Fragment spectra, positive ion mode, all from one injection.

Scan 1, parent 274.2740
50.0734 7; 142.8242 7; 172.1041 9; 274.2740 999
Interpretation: Tentative composition C16H36NO2+.

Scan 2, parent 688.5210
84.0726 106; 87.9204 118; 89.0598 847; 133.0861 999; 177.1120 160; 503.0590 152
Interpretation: Ion C34H74NO12+, likely [M+NH4]+ of C34H70O12; structure open. Class: Organooxygen compounds.
Peaks: 177.1120: C8H17O4+ | 133.0861: C6H13O3+ | 89.0598: C4H9O2+
Structure candidates for C34H70O12 [M+NH4]+, most likely first: CCCCCCCCCCCCOCCOCCOCCOCCOCCOCCOCCOCCOCCOCCOCCO, p=0.36 | CCCCCCCCCCC(C)OCCOCCOCCOCCOCCOCCOCCOCCOCCOCCOCCO (in silico), p=0.04 | other, p=0.60

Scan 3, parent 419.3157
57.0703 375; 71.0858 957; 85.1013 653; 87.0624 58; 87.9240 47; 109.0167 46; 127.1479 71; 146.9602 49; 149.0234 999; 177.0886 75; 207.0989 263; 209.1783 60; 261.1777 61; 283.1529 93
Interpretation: Ranked ion formulas (unconfirmed): C26H43O4+, score 0.82. Top candidate: [M+H]+ of C26H42O4. If C26H43O4+: fragments: 149.0234 C8H5O3+, 127.1479 C9H19+, 85.1013 C6H13+, 71.0858 C5H11+, 57.0703 C4H9+. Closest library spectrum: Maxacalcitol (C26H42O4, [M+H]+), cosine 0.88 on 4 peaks; too weak to name it.

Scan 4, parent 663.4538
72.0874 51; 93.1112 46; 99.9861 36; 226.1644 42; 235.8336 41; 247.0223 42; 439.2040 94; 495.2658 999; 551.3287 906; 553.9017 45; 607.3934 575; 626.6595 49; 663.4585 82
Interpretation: Likely Tris(2,4-di-tert-butylphenyl)phosphate, CC(C)(C)c1ccc(OP(=O)(Oc2ccc(C(C)(C)C)cc2C(C)(C)C)Oc2ccc(C(C)(C)C)cc2C(C)(C)C)c(C(C)(C)C)c1 (C42H63O4P, [M+H]+).
Peaks: 663.4585: C42H64O4P+ (precursor) | 607.3934: C38H56O4P+ loss of C4H8 | 551.3287: C34H48O4P+ loss of C8H16 | 495.2658: C30H40O4P+ loss of C12H24 | 439.2040: C26H32O4P+
Structure candidates for C42H63O4P [M+H]+, most likely first: Tris(2,4-di-tert-butylphenyl)phosphate, CC(C)(C)c1ccc(OP(=O)(Oc2ccc(C(C)(C)C)cc2C(C)(C)C)Oc2ccc(C(C)(C)C)cc2C(C)(C)C)c(C(C)(C)C)c1, p=0.79 | tris(3,5-ditert-butylphenyl) phosphate, CC(C)(C)c1cc(OP(=O)(Oc2cc(C(C)(C)C)cc(C(C)(C)C)c2)Oc2cc(C(C)(C)C)cc(C(C)(C)C)c2)cc(C(C)(C)C)c1, p=0.04 | other, p=0.17

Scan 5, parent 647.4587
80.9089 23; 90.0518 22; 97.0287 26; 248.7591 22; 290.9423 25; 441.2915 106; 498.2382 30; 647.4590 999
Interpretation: Likely Irgafos 168, CC(C)(C)c1ccc(OP(Oc2ccc(C(C)(C)C)cc2C(C)(C)C)Oc2ccc(C(C)(C)C)cc2C(C)(C)C)c(C(C)(C)C)c1 (C42H63O3P, [M+H]+).

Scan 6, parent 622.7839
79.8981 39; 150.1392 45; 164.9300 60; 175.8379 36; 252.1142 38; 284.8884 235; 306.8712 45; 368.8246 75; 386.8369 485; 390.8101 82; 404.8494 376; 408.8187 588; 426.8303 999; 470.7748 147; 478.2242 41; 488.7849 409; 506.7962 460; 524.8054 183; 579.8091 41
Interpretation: Likely inorganic or metal-containing ion.

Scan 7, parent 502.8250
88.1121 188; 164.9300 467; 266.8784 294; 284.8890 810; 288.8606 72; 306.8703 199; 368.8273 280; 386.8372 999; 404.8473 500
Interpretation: Likely inorganic or metal-containing ion.

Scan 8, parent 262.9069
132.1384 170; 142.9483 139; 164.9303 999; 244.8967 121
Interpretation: Likely inorganic or metal-containing ion.

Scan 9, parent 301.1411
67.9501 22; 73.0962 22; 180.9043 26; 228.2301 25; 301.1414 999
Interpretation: Tentative composition C16H22NaO4+.

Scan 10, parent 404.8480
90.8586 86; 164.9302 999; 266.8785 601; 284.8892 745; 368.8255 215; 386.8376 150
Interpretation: Likely inorganic or metal-containing ion.

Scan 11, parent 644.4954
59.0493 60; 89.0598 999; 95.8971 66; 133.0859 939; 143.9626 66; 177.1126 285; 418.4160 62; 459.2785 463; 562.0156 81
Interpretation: Ion C32H70NO11+, likely [M+NH4]+ of C32H66O11; structure open.
Peaks: 177.1126: C8H17O4+ | 133.0859: C6H13O3+ | 89.0598: C4H9O2+ | 59.0493: C3H7O+
Structure candidates for C32H66O11 [M+NH4]+, most likely first: CCCCCCCCCCCCOCCOCCOCCOCCOCCOCCOCCOCCOCCOCCO, p=0.37 | CC(C)CC(C)CC(CC(C)C)OCCOCCOCCOCCOCCOCCOCCOCCOCCOCCO, p=0.06 | CCCCCCCCCCC(C)OCCOCCOCCOCCOCCOCCOCCOCCOCCOCCO (in silico), p=0.04 | other, p=0.53

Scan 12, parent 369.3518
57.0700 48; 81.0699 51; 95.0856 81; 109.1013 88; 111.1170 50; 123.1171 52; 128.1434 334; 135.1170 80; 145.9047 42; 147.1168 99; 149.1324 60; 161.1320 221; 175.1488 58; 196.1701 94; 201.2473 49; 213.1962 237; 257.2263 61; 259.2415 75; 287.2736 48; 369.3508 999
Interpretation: The ion is C27H45+.
Peaks: 369.3508: C27H45+ (precursor) | 287.2736: C21H35+ loss of C6H10 | 259.2415: C19H31+ loss of C8H14 | 257.2263: C19H29+ loss of C8H16 | 175.1488: C13H19+ loss of C14H26 | 161.1320: C12H17+ | 149.1324: C11H17+ | 147.1168: C11H15+ | 135.1170: C10H15+ | 123.1171: C9H15+ | 111.1170: C8H15+ | 109.1013: C8H13+ | 95.0856: C7H11+ | 81.0699: C6H9+ | 57.0700: C4H9+

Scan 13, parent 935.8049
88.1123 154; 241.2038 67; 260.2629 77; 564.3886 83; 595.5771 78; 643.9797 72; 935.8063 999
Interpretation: Tentative composition C59H108NaO6+. This scan alone may not settle the call.

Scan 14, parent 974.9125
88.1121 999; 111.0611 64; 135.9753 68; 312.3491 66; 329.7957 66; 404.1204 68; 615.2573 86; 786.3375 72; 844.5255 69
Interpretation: Tentative composition C62H120NO6+.

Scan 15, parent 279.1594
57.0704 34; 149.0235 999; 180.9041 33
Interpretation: Ion C16H23O4+, likely [M+H]+ of C16H22O4; structure open.
Peaks: 149.0235: C8H5O3+ loss of C8H18O
Structure candidates for C16H22O4 [M+H]+, most likely first: Dibutyl phthalate, CCCCOC(=O)c1ccccc1C(=O)OCCCC, p=0.47 | Octyl hydrogen phthalate, CCCCCCCCOC(=O)c1ccccc1C(=O)O, p=0.11 | Diisobutyl phthalate, CC(C)COC(=O)c1ccccc1C(=O)OCC(C)C, p=0.06 | Butyl isobutyl phthalate, CCCCOC(=O)c1ccccc1C(=O)OCC(C)C, p=0.04 | other, p=0.32

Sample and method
Organism: Homo sapiens
Mass spectrometer: Thermo Q Exactive Orbitrap
Study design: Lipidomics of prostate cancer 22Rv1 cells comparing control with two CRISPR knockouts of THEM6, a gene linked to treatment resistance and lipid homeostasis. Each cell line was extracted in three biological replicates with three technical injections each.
Material: prostate cancer cells
Strain: 22Rv1
Extract: butanol-methanol 1:1
Genotype: THEM6 knockout 1 (CRISPR)
Sample: condition: 22rv1_T6_KO1
Title: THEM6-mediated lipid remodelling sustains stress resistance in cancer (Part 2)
